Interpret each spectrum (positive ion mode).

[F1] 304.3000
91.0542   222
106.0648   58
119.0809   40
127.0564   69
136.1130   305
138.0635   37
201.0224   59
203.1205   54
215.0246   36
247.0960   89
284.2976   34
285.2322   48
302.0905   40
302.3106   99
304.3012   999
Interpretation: Tentative composition C21H38N+. RT 5.3 min.

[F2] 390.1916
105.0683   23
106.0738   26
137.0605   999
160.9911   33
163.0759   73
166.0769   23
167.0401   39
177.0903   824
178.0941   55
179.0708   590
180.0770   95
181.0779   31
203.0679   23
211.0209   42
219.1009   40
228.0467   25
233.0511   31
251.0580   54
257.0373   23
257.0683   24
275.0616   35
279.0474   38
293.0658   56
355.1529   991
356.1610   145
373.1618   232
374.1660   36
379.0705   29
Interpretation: Tentatively Tetrahydrocurcumin, COc1cc(CCC(=O)CC(=O)CCc2ccc(O)c(OC)c2)ccc1O (C21H24O6, [M+NH4]+). Class: Diarylheptanoids. Confidence 0.63. RT 5.0 min.
Peak assignments: 356.1610: C21H24O5+•; 355.1529: C21H23O5+; 179.0708: C10H11O3+; 177.0903: C11H13O2+; 163.0759: C10H11O2+; 137.0605: C8H9O2+
Chance of each structure for C21H24O6 [M+NH4]+: 0.63 Tetrahydrocurcumin, COc1cc(CCC(=O)CC(=O)CCc2ccc(O)c(OC)c2)ccc1O; 0.13 COc1ccc(CCC(=O)CC(=O)CCc2ccc(O)c(OC)c2)cc1O; 0.09 1,7-bis(3-hydroxy-4-methoxyphenyl)heptane-3,5-dione, COc1ccc(CCC(=O)CC(=O)CCc2ccc(OC)c(O)c2)cc1O; 0.03 COc1cc(CCC(=O)CC(=O)CCc2ccc(O)c(CO)c2)ccc1O; 0.12 other

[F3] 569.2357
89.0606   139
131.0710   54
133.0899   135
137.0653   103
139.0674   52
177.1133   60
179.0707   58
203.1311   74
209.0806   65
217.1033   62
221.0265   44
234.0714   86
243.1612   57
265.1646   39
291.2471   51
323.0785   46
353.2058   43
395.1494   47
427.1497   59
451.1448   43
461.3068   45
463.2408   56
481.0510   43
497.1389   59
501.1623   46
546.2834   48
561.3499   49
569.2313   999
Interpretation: Low-mass fragments fit 131.0710 C6H11O3+, 89.0606 C4H9O2+. No formula scored well. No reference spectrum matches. RT 5.1 min.

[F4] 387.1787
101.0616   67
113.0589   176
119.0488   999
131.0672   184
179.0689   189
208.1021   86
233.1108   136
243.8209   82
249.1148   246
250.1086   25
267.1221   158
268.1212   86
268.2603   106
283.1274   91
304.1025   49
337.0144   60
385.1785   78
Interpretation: Tentative composition C22H27O6+. A better scan would help confirm this. Confidence 0.81. RT 5.1 min.
Peak assignments: 267.1221: C14H19O5+; 119.0488: C8H7O+; 113.0589: C6H9O2+
Chance of each structure for C22H26O6 [M+H]+: 0.28 Cc1ccc(C2OCC(C(O)C(O)C3COC(c4ccc(C)cc4)O3)O2)cc1; 0.72 other

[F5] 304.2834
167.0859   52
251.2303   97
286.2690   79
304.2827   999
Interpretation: Tentative composition C17H38NO3+. A better scan would help confirm this. RT 5.1 min.

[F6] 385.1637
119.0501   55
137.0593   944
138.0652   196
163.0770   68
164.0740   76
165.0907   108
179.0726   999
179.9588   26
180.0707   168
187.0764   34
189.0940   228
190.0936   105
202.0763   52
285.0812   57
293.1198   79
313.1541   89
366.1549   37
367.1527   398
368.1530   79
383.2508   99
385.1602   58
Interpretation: Tentative composition C22H25O6+. A better scan would help confirm this. Much of the strong signal is not assigned to this ion. RT 5.3 min.

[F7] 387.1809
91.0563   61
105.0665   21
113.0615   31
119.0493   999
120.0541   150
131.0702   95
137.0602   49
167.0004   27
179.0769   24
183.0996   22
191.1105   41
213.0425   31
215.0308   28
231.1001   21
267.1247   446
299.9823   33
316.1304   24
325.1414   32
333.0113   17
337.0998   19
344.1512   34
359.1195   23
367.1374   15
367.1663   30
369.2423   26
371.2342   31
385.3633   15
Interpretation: Tentative composition C22H27O6+. A better scan would help confirm this. Confidence 0.80. RT 5.3 min.
Peak assignments: 267.1247: C14H19O5+; 137.0602: C8H9O2+; 131.0702: C6H11O3+; 119.0493: C8H7O+
Chance of each structure for C22H26O6 [M+H]+: 0.27 Cc1ccc(C2OCC(C(O)C(O)C3COC(c4ccc(C)cc4)O3)O2)cc1; 0.05 O=C(Cc1ccccc1)c1ccc2c(c1)OCCOCCOCCOCCO2; 0.68 other

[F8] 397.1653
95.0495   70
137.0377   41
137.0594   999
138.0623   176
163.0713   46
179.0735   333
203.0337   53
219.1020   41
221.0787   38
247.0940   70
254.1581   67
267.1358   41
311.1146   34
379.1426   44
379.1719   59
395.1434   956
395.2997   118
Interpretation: Tentative composition C23H25O6+. This ion alone may not settle the call. Much of the strong signal is not assigned to this ion. RT 5.0 min.

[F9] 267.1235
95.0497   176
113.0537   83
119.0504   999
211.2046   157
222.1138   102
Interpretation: Tentative composition C14H19O5+. A better scan would help confirm this. Confidence 0.74. RT 5.3 min.
Peak assignments: 119.0504: C8H7O+; 95.0497: C6H7O+

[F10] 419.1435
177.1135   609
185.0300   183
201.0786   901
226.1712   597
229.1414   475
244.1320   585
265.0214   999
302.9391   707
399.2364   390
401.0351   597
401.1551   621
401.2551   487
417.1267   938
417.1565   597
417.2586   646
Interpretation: Ranked ion formulas (unconfirmed): C20H23N2O8+ (score 0.09, explains 49%). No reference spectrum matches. RT 5.0 min.

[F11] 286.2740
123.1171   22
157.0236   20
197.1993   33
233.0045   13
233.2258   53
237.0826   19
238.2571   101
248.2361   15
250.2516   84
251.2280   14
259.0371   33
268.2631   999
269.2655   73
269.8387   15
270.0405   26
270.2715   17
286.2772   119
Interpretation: Likely formula C17H35NO2 ([M+H]+, ion C17H36NO2+). A better scan would help confirm this. Confidence 0.90. RT 5.2 min.
Peak assignments: 286.2772: C17H36NO2+ precursor; 268.2631: C17H34NO+; 250.2516: C17H32N+; 233.2258: C17H29+

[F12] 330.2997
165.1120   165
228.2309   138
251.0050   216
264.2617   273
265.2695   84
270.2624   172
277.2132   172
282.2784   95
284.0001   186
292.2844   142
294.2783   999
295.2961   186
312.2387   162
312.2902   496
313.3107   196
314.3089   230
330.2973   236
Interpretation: Ion formula C19H40NO3+; adduct and structure open. RT 5.2 min.

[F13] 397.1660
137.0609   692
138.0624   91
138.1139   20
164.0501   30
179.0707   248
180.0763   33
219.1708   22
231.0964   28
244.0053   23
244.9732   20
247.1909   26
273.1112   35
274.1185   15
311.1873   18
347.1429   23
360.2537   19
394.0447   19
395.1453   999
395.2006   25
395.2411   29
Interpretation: Tentative composition C23H25O6+. This ion alone may not settle the call. RT 5.0 min.

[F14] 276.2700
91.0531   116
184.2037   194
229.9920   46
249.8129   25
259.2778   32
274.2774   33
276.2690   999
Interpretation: Ion formula C19H34N+; adduct and structure open. A better scan would help confirm this. RT 5.1 min.

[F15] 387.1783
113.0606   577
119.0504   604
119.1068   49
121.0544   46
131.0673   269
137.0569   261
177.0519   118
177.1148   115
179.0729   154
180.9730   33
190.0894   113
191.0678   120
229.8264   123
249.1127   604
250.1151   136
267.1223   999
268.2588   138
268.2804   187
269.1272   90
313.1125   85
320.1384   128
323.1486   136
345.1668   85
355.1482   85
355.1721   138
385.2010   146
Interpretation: Tentative composition C22H27O6+. A better scan would help confirm this. Confidence 0.81. RT 5.1 min.
Peak assignments: 323.1486: C17H23O6+; 320.1384: C21H20O3+•; 267.1223: C14H19O5+; 249.1127: C14H17O4+; 119.1068: C6H15O2+; 119.0504: C8H7O+; 113.0606: C6H9O2+
Chance of each structure for C22H26O6 [M+H]+: 0.28 Cc1ccc(C2OCC(C(O)C(O)C3COC(c4ccc(C)cc4)O3)O2)cc1; 0.72 other

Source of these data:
Organism or sample type: Homo sapiens
Acquired on: maXis
Study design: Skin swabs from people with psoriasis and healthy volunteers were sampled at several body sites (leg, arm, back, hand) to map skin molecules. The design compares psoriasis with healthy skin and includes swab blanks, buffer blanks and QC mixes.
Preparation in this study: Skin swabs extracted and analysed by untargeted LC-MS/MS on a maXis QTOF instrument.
Clinical group: psoriasis
Material: skin swab
Title: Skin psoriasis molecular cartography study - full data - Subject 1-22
